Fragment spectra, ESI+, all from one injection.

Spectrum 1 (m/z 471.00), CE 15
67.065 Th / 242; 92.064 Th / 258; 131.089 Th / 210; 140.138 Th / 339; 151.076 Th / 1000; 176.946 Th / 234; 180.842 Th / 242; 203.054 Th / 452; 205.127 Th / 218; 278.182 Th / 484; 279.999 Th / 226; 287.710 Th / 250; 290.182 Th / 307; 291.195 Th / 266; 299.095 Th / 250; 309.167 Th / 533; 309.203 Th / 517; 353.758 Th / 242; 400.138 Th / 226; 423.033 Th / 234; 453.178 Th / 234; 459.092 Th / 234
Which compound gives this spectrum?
Unknown. Observed at 9.0 min.

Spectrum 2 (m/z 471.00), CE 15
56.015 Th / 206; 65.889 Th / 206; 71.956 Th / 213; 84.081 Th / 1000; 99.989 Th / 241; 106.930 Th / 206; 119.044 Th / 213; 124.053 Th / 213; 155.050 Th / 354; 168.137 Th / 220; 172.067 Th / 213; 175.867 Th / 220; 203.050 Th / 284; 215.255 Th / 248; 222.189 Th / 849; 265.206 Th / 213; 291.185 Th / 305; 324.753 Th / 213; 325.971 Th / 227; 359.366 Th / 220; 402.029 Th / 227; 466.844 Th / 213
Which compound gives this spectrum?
No annotation. Observed at 8.6 min.

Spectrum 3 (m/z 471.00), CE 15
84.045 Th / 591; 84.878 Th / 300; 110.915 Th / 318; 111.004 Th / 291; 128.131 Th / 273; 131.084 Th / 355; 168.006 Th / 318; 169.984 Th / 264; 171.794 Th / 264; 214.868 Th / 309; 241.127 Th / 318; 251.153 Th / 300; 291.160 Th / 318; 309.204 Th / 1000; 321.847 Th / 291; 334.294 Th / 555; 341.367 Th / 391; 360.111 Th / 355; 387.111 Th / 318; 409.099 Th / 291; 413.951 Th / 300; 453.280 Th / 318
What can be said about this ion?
Unassigned. Observed at 8.4 min.

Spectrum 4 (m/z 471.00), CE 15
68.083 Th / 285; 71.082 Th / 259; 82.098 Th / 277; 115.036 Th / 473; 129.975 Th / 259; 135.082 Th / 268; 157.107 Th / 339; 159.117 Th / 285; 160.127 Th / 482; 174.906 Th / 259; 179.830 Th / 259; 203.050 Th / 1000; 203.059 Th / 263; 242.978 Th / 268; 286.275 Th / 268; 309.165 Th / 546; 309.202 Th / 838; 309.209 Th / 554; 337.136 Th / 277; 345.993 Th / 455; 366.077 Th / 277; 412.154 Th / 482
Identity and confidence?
Unknown. Observed at 8.9 min.

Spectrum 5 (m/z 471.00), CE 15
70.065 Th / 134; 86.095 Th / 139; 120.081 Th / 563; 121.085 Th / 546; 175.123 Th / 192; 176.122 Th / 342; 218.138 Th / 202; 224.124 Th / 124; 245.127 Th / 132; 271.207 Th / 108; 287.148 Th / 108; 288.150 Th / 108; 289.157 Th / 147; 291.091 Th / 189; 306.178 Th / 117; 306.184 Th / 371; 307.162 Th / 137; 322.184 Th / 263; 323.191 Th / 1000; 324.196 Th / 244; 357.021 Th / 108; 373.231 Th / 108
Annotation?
No annotation. Observed at 7.0 min.

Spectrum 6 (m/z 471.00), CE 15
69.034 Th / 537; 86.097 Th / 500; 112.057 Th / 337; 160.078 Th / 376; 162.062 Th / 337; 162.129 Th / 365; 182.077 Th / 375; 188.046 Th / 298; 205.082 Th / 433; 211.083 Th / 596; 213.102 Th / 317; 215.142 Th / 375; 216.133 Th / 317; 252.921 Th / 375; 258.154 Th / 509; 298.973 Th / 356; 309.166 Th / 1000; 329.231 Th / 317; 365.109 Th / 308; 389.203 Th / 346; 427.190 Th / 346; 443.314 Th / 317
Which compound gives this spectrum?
Unassigned. Observed at 7.1 min.

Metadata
Instrument: Waters SYNAPT G2-S
